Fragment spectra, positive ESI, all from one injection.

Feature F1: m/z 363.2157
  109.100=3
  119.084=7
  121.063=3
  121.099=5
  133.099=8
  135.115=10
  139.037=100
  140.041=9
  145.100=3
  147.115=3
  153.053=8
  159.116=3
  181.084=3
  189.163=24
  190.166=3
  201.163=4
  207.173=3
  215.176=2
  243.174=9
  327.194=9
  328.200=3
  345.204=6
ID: Best ion formula, uncertain: C21H31O5+. A better scan would help confirm this. Confidence 0.70. tR 3.3 min.
Peaks:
  119.084 = C9H11+
  121.099 = C9H13+
  133.099 = C10H13+
  135.115 = C10H15+
  139.037 = C7H7O3+
  153.053 = C8H9O3+
  189.163 = C14H21+ (C7H10O5 lost)

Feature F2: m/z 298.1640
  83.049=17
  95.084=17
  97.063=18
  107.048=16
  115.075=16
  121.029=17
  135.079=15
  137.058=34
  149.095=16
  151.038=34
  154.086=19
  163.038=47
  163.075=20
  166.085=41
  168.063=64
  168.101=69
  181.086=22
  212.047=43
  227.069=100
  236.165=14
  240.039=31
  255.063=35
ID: Best ion formula, uncertain: C15H24NO5+. Confidence 0.77. tR 3.3 min.
Peaks:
  83.049 = C5H7O+
  95.084 = C7H11+
  97.063 = C6H9O+
  107.048 = C7H7O+ (C8H17NO4 lost)
  115.075 = C6H11O2+ (C9H13NO3 lost)
  135.079 = C9H11O+ (C6H13NO4 lost)
  137.058 = C8H9O2+ (C7H15NO3 lost)
  149.095 = C10H13O+ (C5H11NO4 lost)
  151.038 = C8H7O3+ (C7H17NO2 lost)
  163.038 = C9H7O3+ (C6H17NO2 lost)
  163.075 = C10H11O2+ (C5H13NO3 lost)
  166.085 = C9H12NO2+ (C6H12O3 lost)
  168.101 = C9H14NO2+ (C6H10O3 lost)

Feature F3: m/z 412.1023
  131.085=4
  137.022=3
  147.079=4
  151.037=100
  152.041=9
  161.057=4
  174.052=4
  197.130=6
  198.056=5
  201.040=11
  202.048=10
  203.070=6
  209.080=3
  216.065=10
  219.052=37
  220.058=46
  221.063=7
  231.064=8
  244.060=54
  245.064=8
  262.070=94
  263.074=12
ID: Best ion formula, uncertain: C21H18NO8+. tR 3.3 min.

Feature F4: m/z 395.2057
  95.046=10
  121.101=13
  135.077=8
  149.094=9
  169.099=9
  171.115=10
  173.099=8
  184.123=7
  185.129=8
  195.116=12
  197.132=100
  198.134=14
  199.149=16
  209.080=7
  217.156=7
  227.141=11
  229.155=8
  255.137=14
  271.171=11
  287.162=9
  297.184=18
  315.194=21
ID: Ion C21H31O7+, likely [M+H]+ of C21H30O7; structure open. Confidence 0.76. tR 3.3 min.
Peaks:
  121.101 = C9H13+
  149.094 = C10H13O+
  169.099 = C13H13+
  171.115 = C13H15+
  195.116 = C15H15+
  197.132 = C15H17+ (C6H14O7 lost)
  209.080 = C11H13O4+ (C10H18O3 lost)
  217.156 = C15H21O+ (C6H10O6 lost)
  227.141 = C16H19O+ (C5H12O6 lost)
  287.162 = C18H23O3+ (C3H8O4 lost)
  315.194 = C20H27O3+ (CH4O4 lost)

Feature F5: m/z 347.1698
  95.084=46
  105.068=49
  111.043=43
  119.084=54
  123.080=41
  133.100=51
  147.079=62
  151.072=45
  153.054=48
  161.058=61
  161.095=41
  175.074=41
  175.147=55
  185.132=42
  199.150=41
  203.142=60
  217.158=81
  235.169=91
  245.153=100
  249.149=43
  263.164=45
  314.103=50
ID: Best ion formula, uncertain: C16H27O8+. Confidence 0.53. tR 3.5 min.
Peaks:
  95.084 = C7H11+
  105.068 = C8H9+
  111.043 = C6H7O2+
  119.084 = C9H11+
  133.100 = C10H13+
  147.079 = C10H11O+
  153.054 = C8H9O3+ (C8H18O5 lost)
  161.058 = C10H9O2+ (C6H18O6 lost)
  161.095 = C11H13O+ (C5H14O7 lost)
  175.074 = C11H11O2+ (C5H16O6 lost)
  175.147 = C13H19+ (C3H8O8 lost)

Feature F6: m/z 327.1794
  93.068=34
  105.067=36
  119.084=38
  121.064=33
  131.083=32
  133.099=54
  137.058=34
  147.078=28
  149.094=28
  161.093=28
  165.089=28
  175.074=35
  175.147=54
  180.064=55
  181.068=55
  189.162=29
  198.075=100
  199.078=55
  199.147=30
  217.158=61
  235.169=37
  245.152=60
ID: Best ion formula, uncertain: C17H27O6+. Confidence 0.55. tR 3.5 min.
Peaks:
  119.084 = C9H11+
  121.064 = C8H9O+
  133.099 = C10H13+ (C7H14O6 lost)
  137.058 = C8H9O2+ (C9H18O4 lost)
  147.078 = C10H11O+ (C7H16O5 lost)
  149.094 = C10H13O+ (C7H14O5 lost)
  165.089 = C10H13O2+ (C7H14O4 lost)
  175.074 = C11H11O2+ (C6H16O4 lost)
  175.147 = C13H19+ (C4H8O6 lost)
  189.162 = C14H21+ (C3H6O6 lost)
  199.147 = C15H19+ (C2H8O6 lost)
  245.152 = C16H21O2+ (CH6O4 lost)

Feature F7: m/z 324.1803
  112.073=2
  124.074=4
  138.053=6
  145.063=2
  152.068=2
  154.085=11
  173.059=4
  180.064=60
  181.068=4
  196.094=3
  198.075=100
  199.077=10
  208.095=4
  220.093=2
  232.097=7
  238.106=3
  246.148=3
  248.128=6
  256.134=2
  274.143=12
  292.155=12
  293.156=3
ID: Ion C17H26NO5+, likely [M+H]+ of C17H25NO5; structure open. Confidence 0.82. tR 3.6 min.
Peaks:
  138.053 = C7H8NO2+ (C10H18O3 lost)
  154.085 = C8H12NO2+ (C9H14O3 lost)
  180.064 = C9H10NO3+ (C8H16O2 lost)
  198.075 = C9H12NO4+ (C8H14O lost)
  208.095 = C11H14NO3+ (C6H12O2 lost)

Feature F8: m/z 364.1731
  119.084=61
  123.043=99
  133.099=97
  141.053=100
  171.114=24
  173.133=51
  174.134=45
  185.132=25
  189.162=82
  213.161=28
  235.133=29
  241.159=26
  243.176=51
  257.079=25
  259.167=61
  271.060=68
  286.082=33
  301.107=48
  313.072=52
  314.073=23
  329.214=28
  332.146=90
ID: Small ions: 141.053 C7H9O3+, 133.099 C10H13+, 119.084 C9H11+. tR 3.6 min.

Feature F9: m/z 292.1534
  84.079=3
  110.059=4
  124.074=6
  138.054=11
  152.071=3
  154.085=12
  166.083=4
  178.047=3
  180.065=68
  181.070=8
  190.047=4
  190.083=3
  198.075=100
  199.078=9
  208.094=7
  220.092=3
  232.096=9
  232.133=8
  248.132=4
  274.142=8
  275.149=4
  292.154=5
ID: Ion C16H22NO4+, likely [M+H]+ of C16H21NO4; structure open. Confidence 0.90. tR 3.7 min.
Peaks:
  124.074 = C7H10NO+ (C9H12O3 lost)
  138.054 = C7H8NO2+ (C9H14O2 lost)
  154.085 = C8H12NO2+ (C8H10O2 lost)
  180.065 = C9H10NO3+ (C7H12O lost)
  198.075 = C9H12NO4+ (C7H10 lost)
  208.094 = C11H14NO3+ (C5H8O lost)
  274.142 = C16H20NO3+ (H2O lost)
  292.154 = precursor

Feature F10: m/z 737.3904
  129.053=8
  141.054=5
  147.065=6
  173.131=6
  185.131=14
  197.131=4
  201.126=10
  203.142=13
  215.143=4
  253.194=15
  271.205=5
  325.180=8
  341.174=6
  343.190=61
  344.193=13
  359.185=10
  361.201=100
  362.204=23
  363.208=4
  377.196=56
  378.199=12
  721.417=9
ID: Best ion formula, uncertain: C43H53N4O7+. Confidence 0.77. tR 3.8 min.
Peaks:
  129.053 = C6H9O3+
  141.054 = C7H9O3+
  147.065 = C7H7N4+
  173.131 = C13H17+
  185.131 = C14H17+
  197.131 = C15H17+
  201.126 = C14H17O+
  203.142 = C14H19O+
  361.201 = C24H27NO2+•
  377.196 = C24H27NO3+•

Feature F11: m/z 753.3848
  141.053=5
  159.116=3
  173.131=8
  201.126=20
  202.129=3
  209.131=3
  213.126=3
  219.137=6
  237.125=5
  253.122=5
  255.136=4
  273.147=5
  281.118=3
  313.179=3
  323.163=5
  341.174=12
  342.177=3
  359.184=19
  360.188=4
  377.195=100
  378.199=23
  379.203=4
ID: The ion at 377.195 would be the monomer if this is a proton-bound dimer. Small ions: 173.131 C13H17+, 141.053 C7H9O3+. tR 3.8 min.

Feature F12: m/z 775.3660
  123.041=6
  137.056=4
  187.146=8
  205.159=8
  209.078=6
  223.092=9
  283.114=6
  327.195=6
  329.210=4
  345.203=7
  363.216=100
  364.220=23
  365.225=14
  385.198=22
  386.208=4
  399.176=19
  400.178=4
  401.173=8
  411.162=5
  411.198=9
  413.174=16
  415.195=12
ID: Composition C42H56NaO12+; not identified further. Another ion of the same compound would help confirm this. tR 3.8 min.

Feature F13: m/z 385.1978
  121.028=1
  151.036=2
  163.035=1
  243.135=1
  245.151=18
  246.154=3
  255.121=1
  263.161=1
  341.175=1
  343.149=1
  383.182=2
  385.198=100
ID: No annotation. tR 3.9 min.

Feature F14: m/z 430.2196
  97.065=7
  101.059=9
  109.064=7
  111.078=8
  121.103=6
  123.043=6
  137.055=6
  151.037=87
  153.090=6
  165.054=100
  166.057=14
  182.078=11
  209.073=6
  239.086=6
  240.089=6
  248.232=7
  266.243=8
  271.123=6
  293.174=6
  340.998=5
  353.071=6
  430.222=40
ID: [M+Na]+ of C22H33NO6; probably Berkedrimane B, CC(=O)NC(C(=O)OC1CCC(C)(C)C2CC=C3C(=O)OCC3(O)C12C)C(C)C or a near isomer. Class: Naphthofurans. A better scan would help confirm this. Confidence 0.84. tR 3.9 min.
Peaks:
  97.065 = C6H9O+
  101.059 = C5H9O2+
  109.064 = C7H9O+
  111.078 = C5H12NaO+
  137.055 = C6H10NaO2+
  151.037 = C8H7O3+
  153.090 = C9H13O2+
  165.054 = C9H9O3+
  239.086 = C10H16NaO5+ (C12H17NO lost)

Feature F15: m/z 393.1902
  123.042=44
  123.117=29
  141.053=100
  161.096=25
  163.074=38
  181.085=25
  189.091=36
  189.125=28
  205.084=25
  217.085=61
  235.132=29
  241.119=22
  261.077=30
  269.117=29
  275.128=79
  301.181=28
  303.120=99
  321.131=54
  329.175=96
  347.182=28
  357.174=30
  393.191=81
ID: Mass differences fit CH2O2 to 347.182. tR 3.9 min.

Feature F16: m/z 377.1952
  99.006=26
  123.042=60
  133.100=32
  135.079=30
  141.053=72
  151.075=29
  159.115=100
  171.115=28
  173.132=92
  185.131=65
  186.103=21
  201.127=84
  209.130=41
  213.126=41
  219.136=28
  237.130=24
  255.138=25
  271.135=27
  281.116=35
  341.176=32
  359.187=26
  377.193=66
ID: [M+H]+ of C21H28O6; a weak lead is CC1CC2=C(CC3C(C)(CCC4(O)C(C)(C)C5OC5C(=O)C34C)O2)C(=O)O1 or something close to it. Class: Naphthopyrans. Confidence 0.65. tR 3.9 min.
Structure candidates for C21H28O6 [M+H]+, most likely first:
  0.24 CC1CC2=C(CC3C(C)(CCC4(O)C(C)(C)C5OC5C(=O)C34C)O2)C(=O)O1
  0.06 Talarolutin C, CC1CC(=O)C2=C(O1)OC1(C)CCC3(O)C(C)(C)C4OC4C(=O)C3(C)C1C2
  0.70 none of these
Peaks:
  133.100 = C10H13+
  135.079 = C9H11O+
  141.053 = C7H9O3+
  151.075 = C9H11O2+
  159.115 = C12H15+
  171.115 = C13H15+
  173.132 = C13H17+
  185.131 = C14H17+ (C7H12O6 lost)
  186.103 = C13H14O+•
  209.130 = C16H17+ (C5H12O6 lost)
  213.126 = C15H17O+ (C6H12O5 lost)
  219.136 = C14H19O2+ (C7H10O4 lost)
  281.116 = C18H17O3+ (C3H12O3 lost)
  377.193 = precursor

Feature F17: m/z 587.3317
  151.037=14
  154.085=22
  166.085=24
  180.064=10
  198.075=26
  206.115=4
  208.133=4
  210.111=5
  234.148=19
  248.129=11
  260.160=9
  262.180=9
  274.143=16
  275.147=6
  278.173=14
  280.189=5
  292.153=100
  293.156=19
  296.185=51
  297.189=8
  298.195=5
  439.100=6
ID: Small ions: 154.085 C8H12NO2+. Ranked ion formulas (unconfirmed): C32H47N2O8+ (score 0.25, explains 90%). tR 4.0 min.

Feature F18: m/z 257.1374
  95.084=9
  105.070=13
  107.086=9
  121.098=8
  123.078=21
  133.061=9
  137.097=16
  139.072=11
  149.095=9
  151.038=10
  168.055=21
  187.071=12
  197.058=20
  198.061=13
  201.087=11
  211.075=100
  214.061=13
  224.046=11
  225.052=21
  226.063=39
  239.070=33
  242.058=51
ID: Small ions: 149.095 C10H13O+. tR 4.0 min.

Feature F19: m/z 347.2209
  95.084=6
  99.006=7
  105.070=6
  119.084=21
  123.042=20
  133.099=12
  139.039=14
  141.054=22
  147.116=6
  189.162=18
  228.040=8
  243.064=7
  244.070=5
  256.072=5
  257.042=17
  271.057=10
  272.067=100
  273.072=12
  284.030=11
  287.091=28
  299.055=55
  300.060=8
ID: Composition C21H31O4+; not identified further. Much of the strong signal is not assigned to this ion. tR 4.0 min.

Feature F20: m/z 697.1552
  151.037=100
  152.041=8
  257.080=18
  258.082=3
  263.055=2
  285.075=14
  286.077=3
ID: Not annotated. tR 4.0 min.

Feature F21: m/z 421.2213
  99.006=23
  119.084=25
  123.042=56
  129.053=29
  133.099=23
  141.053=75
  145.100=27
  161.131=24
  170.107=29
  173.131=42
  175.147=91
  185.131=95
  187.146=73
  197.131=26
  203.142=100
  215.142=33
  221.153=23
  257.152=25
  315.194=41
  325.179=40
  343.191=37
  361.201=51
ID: Ion C23H33O7+, likely [M+H]+ of C23H32O7; structure open. Confidence 0.80. tR 4.0 min.
Structure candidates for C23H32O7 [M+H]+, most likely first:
  0.21 CC(=O)OC1C(O)C(=O)C2(C)C3CC4=C(OC(C)CC4=O)OC3(C)CCC2C1(C)C
  0.79 none of these
Peaks:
  99.006 = C4H3O3+
  119.084 = C9H11+
  129.053 = C6H9O3+
  133.099 = C10H13+
  141.053 = C7H9O3+
  145.100 = C11H13+
  161.131 = C12H17+
  170.107 = C13H14+•
  173.131 = C13H17+
  175.147 = C13H19+
  185.131 = C14H17+
  187.146 = C14H19+
  197.131 = C15H17+
  203.142 = C14H19O+
  215.142 = C15H19O+
  257.152 = C17H21O2+ (C6H12O5 lost)

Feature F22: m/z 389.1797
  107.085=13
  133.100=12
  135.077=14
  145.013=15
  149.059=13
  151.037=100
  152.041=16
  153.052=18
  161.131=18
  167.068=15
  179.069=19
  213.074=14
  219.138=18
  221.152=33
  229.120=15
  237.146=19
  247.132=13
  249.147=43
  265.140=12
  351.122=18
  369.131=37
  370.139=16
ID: Small ions: 161.131 C12H17+, 133.100 C10H13+, 107.085 C8H11+. tR 4.0 min.

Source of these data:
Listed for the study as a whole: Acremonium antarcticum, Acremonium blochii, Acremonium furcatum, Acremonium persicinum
Mass spectrometer: impact HD
Preparation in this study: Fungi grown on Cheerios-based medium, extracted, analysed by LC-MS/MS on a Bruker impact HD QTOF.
Method: LC-MS/MS, Bruker impact HD
Medium: Cheerios-based medium
Data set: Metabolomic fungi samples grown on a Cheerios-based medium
